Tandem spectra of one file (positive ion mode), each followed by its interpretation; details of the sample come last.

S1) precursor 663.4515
439.2027:12[C26H32O4P+] 495.2650:100[C30H40O4P+] 551.3279:83[C34H48O4P+] 607.3907:29[C38H56O4P+] 663.4534:5[precursor]
Likely Tris(2,4-di-tert-butylphenyl)phosphate, CC(C)(C)c1ccc(OP(=O)(Oc2ccc(C(C)(C)C)cc2C(C)(C)C)Oc2ccc(C(C)(C)C)cc2C(C)(C)C)c(C(C)(C)C)c1 (C42H63O4P, [M+H]+). Confidence 0.80. Retention time: 4 s.
Ranked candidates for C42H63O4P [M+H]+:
  Tris(2,4-di-tert-butylphenyl)phosphate, CC(C)(C)c1ccc(OP(=O)(Oc2ccc(C(C)(C)C)cc2C(C)(C)C)Oc2ccc(C(C)(C)C)cc2C(C)(C)C)c(C(C)(C)C)c1 (0.80)
  tris(3,5-ditert-butylphenyl) phosphate, CC(C)(C)c1cc(OP(=O)(Oc2cc(C(C)(C)C)cc(C(C)(C)C)c2)Oc2cc(C(C)(C)C)cc(C(C)(C)C)c2)cc(C(C)(C)C)c1 (0.04)
  none of these (0.16)

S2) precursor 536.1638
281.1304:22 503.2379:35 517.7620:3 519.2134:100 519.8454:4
Best ion formula, uncertain: C26H26F4N3O3S+. Much of the strong signal is not assigned to this ion. Retention time: 8 s.

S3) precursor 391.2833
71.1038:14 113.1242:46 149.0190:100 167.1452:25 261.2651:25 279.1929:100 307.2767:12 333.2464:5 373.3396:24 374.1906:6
Best ion formula, uncertain: C24H39O4+. Much of the strong signal is not assigned to this ion. Retention time: 10 s.

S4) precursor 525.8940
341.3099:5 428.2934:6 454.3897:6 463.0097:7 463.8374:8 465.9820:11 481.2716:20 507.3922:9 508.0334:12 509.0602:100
Reads as inorganic or metal-containing ion. A better scan would help confirm this. Confidence 0.78. Retention time: 11 s.

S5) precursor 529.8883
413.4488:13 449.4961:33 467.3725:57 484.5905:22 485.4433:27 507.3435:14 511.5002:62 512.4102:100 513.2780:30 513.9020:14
Reads as inorganic or metal-containing ion. A better scan would help confirm this. Confidence 0.78. Retention time: 14 s.

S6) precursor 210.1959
98.0965:7[C6H12N+] 138.1278:23[C9H16N+] 153.1385:100[C9H17N2+] 164.1063:16 164.9578:40 167.9931:10 192.0650:8 192.1020:11 193.1704:10[C12H21N2+] 210.1975:25[precursor]
Ion C12H24N3+, likely [M+H]+ of C12H23N3; structure open. A better scan would help confirm this. Confidence 0.71. Retention time: 16 s.

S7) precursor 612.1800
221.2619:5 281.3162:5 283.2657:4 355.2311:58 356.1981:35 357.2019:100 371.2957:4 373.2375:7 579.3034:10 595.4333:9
Reads as siloxane background ion. A better scan would help confirm this. Confidence 0.80. Retention time: 21 s.

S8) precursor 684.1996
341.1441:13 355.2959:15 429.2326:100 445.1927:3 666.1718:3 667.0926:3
Reads as siloxane background ion. A better scan would help confirm this. Confidence 0.93. Retention time: 27 s.

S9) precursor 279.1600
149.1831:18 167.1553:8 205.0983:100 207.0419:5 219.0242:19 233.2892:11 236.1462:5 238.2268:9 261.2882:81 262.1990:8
Best ion formula, uncertain: C16H23O4+. A better scan would help confirm this. Much of the strong signal is not assigned to this ion. Retention time: 36 s.

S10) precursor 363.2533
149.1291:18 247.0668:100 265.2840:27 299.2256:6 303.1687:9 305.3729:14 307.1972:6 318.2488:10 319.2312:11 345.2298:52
Best ion formula, uncertain: C22H35O4+. A better scan would help confirm this. Much of the strong signal is not assigned to this ion. Retention time: 43 s.

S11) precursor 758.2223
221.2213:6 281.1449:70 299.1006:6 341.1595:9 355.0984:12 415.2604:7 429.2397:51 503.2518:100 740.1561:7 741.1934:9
Reads as siloxane background ion. A better scan would help confirm this. Confidence 0.93. Retention time: 47 s.

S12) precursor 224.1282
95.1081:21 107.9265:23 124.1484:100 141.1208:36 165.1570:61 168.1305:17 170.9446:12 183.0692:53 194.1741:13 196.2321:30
Best ion formula, uncertain: C12H18NO3+. A better scan would help confirm this. Much of the strong signal is not assigned to this ion. Retention time: 51 s.

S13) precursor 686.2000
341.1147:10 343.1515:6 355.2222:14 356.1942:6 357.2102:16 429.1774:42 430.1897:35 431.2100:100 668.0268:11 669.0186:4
Reads as siloxane background ion. A better scan would help confirm this. Confidence 0.93. Retention time: 53 s.

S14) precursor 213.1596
95.0856:7[C7H11+] 96.0809:8[C6H10N+] 98.0965:65[C6H12N+] 112.1121:41[C7H14N+] 114.0908:3 121.1012:5[C9H13+] 138.1275:19[C9H16N+] 153.1384:100[C9H17N2+] 156.1388:3 213.1592:48[precursor]
Ion C11H21N2O2+, likely [M+H]+ of C11H20N2O2; structure open. Confidence 0.88. Retention time: 55 s.

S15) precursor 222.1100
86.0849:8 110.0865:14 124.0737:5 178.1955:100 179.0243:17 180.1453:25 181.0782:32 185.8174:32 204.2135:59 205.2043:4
Best ion formula, uncertain: C12H16NO3+. A better scan would help confirm this. Much of the strong signal is not assigned to this ion. Retention time: 62 s.

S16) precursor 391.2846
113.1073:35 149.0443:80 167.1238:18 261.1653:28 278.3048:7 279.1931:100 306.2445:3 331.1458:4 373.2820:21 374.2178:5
Best ion formula, uncertain: C24H39O4+. A better scan would help confirm this. Much of the strong signal is not assigned to this ion. Retention time: 70 s.

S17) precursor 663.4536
439.2032:12[C26H32O4P+] 495.2653:100[C30H40O4P+] 551.3282:79[C34H48O4P+] 607.3907:27[C38H56O4P+] 663.4526:5[precursor]
Likely Tris(2,4-di-tert-butylphenyl)phosphate, CC(C)(C)c1ccc(OP(=O)(Oc2ccc(C(C)(C)C)cc2C(C)(C)C)Oc2ccc(C(C)(C)C)cc2C(C)(C)C)c(C(C)(C)C)c1 (C42H63O4P, [M+H]+). Likely class: Organic phosphoric acids and derivatives. Confidence 0.80. Retention time: 70 s.
Ranked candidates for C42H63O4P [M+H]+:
  Tris(2,4-di-tert-butylphenyl)phosphate, CC(C)(C)c1ccc(OP(=O)(Oc2ccc(C(C)(C)C)cc2C(C)(C)C)Oc2ccc(C(C)(C)C)cc2C(C)(C)C)c(C(C)(C)C)c1 (0.80)
  tris(3,5-ditert-butylphenyl) phosphate, CC(C)(C)c1cc(OP(=O)(Oc2cc(C(C)(C)C)cc(C(C)(C)C)c2)Oc2cc(C(C)(C)C)cc(C(C)(C)C)c2)cc(C(C)(C)C)c1 (0.04)
  none of these (0.16)

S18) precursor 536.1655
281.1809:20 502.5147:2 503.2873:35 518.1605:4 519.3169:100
Reads as siloxane background ion. A better scan would help confirm this. Confidence 0.93. Retention time: 73 s.

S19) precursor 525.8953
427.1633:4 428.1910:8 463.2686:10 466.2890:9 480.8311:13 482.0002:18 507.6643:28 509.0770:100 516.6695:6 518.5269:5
Reads as inorganic or metal-containing ion. A better scan would help confirm this. Confidence 0.78. Retention time: 74 s.

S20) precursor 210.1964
98.0966:11[C6H12N+] 138.1277:23[C9H16N+] 148.1118:7 153.1384:100[C9H17N2+] 164.1068:15 164.9576:15 192.1004:6 192.1379:7 193.1695:10[C12H21N2+] 210.1968:25[precursor]
Ion C12H24N3+, likely [M+H]+ of C12H23N3; structure open. A better scan would help confirm this. Confidence 0.79. Retention time: 76 s.

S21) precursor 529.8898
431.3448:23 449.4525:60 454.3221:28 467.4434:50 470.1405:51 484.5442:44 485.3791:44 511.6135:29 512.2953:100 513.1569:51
Reads as inorganic or metal-containing ion. A better scan would help confirm this. Confidence 0.78. Retention time: 79 s.

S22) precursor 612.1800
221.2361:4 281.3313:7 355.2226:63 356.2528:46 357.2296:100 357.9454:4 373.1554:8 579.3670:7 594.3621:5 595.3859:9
Reads as siloxane background ion. A better scan would help confirm this. Confidence 0.92. Retention time: 82 s.

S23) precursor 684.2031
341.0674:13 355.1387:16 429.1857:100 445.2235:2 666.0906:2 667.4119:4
Reads as siloxane background ion. A better scan would help confirm this. Confidence 0.93. Retention time: 87 s.

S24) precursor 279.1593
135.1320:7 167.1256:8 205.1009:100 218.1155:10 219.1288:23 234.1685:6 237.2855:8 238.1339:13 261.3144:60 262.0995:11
Composition C16H23O4+; not identified further. A better scan would help confirm this. Retention time: 96 s.

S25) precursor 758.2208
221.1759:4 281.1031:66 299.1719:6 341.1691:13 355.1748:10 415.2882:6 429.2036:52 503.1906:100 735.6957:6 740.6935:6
Reads as siloxane background ion. A better scan would help confirm this. Confidence 0.93. Retention time: 106 s.

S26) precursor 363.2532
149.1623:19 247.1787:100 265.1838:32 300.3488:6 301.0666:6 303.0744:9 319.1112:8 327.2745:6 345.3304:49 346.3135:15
Best ion formula, uncertain: C22H35O4+. A better scan would help confirm this. Much of the strong signal is not assigned to this ion. Retention time: 114 s.

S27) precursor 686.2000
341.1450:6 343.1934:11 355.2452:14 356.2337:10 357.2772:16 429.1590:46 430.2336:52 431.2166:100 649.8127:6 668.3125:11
Reads as siloxane background ion. A better scan would help confirm this. Confidence 0.93. Retention time: 116 s.

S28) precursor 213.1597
95.0856:6[C7H11+] 96.0807:5[C6H10N+] 98.0965:56[C6H12N+] 109.1007:3 112.1121:39[C7H14N+] 114.0914:5[C6H12NO+] 138.1277:22[C9H16N+] 153.1385:100[C9H17N2+] 154.1228:3 213.1594:91[precursor]
Ion C11H21N2O2+, likely [M+H]+ of C11H20N2O2; structure open. Confidence 0.89. Retention time: 123 s.

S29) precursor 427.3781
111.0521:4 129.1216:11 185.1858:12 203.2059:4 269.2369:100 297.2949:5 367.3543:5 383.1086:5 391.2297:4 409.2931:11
Best ion formula, uncertain: C26H51O4+. A better scan would help confirm this. Much of the strong signal is not assigned to this ion. Retention time: 125 s.

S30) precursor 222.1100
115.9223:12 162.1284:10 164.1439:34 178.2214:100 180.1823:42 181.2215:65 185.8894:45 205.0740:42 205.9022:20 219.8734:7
Best ion formula, uncertain: C12H16NO3+. A better scan would help confirm this. Much of the strong signal is not assigned to this ion. Retention time: 129 s.

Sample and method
Organism or sample type: Homo sapiens
Instrument: LTQ Orbitrap Velos
Treatment: icMERS-CoV infection
Material: primary human airway epithelial cells
Time: 48 h
Method: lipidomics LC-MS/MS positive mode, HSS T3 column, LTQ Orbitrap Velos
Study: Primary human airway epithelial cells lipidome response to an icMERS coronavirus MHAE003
